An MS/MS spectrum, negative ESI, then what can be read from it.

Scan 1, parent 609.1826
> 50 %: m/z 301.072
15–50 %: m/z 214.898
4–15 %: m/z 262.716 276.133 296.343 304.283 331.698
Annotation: [M-H]- of C28H34O15; probably Hesperidin, COc1ccc(C2CC(=O)c3c(O)cc(OC4OC(COC5OC(C)C(O)C(O)C5O)C(O)C(O)C4O)cc3O2)cc1O or a near isomer. Likely class: Flavonoids. (p = 0.86).
Peak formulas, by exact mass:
  m/z 301.072 C16H13O6-
Candidates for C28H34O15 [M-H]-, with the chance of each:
  Hesperidin, COc1ccc(C2CC(=O)c3c(O)cc(OC4OC(COC5OC(C)C(O)C(O)C5O)C(O)C(O)C4O)cc3O2)cc1O, p=0.32
  Neohesperidin, COc1ccc(C2CC(=O)c3c(O)cc(OC4OC(CO)C(O)C(O)C4OC4OC(C)C(O)C(O)C4O)cc3O2)cc1O, p=0.08
  Clematin, COc1cc(C2CC(=O)c3c(O)cc(OC4OC(COC5OC(C)C(O)C(O)C5O)C(O)C(O)C4O)cc3O2)ccc1O, p=0.04
  not listed, p=0.56
